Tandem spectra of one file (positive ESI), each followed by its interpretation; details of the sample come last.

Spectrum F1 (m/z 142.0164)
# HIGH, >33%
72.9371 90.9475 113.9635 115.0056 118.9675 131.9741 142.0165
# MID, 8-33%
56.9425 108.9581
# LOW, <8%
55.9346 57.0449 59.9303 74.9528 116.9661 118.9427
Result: Tentative composition C5H5ClN3+. Much of the strong signal is not assigned to this ion. RT 8.0 min.

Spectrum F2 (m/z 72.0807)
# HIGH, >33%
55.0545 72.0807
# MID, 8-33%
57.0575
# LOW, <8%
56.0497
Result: C4H10N+; most likely C4H9N as [M+H]+. No structure assigned. RT 8.1 min.
Candidates, with the chance of each: Pyrrolidine, C1CCNC1 as [M+H]+, p=0.38; 1-amino-2-methylpropan-2-ol, CC(C)(O)CN as [M+H-H2O]+, p=0.05; none of these, p=0.57
Peak assignments: m/z 55.0545 C4H7+ (NH3 lost); m/z 72.0807 precursor

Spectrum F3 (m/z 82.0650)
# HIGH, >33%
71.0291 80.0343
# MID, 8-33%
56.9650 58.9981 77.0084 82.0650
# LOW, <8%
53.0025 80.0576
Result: Ion formula C5H8N+; adduct and structure open. Another ion of the same compound would help confirm this. Much of the strong signal is not assigned to this ion. RT 8.2 min.

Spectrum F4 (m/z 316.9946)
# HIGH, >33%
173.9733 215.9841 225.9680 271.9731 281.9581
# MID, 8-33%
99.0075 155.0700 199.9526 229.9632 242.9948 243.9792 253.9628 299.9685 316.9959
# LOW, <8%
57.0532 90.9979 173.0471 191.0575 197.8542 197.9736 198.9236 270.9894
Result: Reads as inorganic or metal-containing ion. RT 8.2 min.

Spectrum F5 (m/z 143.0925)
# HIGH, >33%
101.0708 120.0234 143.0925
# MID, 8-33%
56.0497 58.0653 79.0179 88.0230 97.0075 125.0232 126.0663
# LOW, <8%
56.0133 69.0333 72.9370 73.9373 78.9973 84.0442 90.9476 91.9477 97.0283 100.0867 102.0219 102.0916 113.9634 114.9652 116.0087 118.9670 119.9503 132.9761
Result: Tentative composition C5H11N4O+. RT 8.1 min.
Peak assignments: m/z 56.0133 C2H2NO+ (C3H9N3 lost); m/z 56.0497 C3H6N+ (C2H5N3O lost); m/z 58.0653 C3H8N+ (C2H3N3O lost); m/z 84.0442 C4H6NO+ (CH5N3 lost); m/z 101.0708 C4H9N2O+ (CH2N2 lost); m/z 126.0663 C5H8N3O+ (NH3 lost); m/z 143.0925 precursor

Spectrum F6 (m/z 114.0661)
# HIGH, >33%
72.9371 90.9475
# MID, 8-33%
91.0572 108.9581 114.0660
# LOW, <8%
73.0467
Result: Tentative composition C4H8N3O+. This spectrum alone may not be enough to confirm it. Much of the strong signal is not assigned to this ion. RT 8.1 min.

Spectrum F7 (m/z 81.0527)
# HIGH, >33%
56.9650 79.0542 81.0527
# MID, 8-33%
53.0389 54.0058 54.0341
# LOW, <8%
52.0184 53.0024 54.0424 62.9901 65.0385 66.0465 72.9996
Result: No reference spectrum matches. Formula: undetermined. RT 8.1 min.

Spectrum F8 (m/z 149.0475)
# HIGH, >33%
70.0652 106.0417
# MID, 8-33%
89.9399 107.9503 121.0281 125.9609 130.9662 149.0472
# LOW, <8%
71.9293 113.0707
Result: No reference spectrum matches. Formula: undetermined. Precursor loses HNCO to 106.0417. Fragments with one fitting formula: 70.0652 C4H8N+. RT 8.1 min.

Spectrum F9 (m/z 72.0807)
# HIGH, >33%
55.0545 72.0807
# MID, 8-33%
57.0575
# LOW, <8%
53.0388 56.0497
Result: C4H10N+; most likely C4H9N as [M+H]+. No structure assigned. RT 8.2 min.
Candidates, with the chance of each: Pyrrolidine, C1CCNC1 as [M+H]+, p=0.38; 1-amino-2-methylpropan-2-ol, CC(C)(O)CN as [M+H-H2O]+, p=0.05; none of these, p=0.57
Peak assignments: m/z 55.0545 C4H7+ (NH3 lost); m/z 72.0807 precursor

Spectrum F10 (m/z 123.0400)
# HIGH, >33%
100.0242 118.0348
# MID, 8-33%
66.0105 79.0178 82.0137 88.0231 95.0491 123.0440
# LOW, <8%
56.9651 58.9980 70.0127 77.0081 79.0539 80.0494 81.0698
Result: Probably not a sample metabolite as such: magnesium adduct ion, MgC4H7N2O+. RT 8.2 min.

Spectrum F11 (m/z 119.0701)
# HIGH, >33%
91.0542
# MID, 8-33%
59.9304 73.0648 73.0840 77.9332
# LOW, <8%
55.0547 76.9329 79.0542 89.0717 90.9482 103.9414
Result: Tentative composition C5H11O3+. Another ion of the same compound would help confirm this. Much of the strong signal is not assigned to this ion. RT 8.0 min.

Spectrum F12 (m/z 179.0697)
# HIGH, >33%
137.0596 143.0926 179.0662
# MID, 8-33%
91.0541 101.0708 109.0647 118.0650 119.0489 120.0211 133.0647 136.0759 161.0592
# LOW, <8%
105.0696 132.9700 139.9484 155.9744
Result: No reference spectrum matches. Formula: undetermined. Precursor loses H2O to 161.0592, HCl to 143.0926, C2H2O to 137.0596, CH2O2 to 133.0647. Fragments with one fitting formula: 143.0926 C5H11N4O+, 118.0650 C8H8N+, 109.0647 C7H9O+, 105.0696 C8H9+, 101.0708 C4H9N2O+, 91.0541 C7H7+. RT 8.0 min.

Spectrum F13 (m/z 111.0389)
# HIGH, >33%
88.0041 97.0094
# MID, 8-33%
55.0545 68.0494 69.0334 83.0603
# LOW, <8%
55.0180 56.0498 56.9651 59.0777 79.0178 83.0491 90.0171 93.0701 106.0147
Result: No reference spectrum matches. Formula: undetermined. RT 8.1 min.

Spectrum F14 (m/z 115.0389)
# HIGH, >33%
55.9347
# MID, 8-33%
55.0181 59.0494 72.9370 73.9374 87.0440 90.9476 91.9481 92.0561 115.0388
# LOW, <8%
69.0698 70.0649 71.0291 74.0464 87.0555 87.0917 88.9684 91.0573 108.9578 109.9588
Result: Ion formula C5H7O3+; adduct and structure open. A better scan would help confirm this. Much of the strong signal is not assigned to this ion. RT 8.1 min.

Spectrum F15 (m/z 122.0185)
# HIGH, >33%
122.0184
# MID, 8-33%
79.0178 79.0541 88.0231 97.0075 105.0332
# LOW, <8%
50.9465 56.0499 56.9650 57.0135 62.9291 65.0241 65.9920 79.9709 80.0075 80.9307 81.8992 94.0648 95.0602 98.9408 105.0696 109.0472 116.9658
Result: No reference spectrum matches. Formula: undetermined. Precursor loses C2H2O to 80.0075, C3H6 to 79.9709. RT 8.1 min.

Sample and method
Sample origin: Homo sapiens
Material: serum
Method: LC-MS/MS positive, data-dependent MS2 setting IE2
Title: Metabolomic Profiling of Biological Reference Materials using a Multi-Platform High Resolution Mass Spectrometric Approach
Tags: Metabolomics, Biofluid
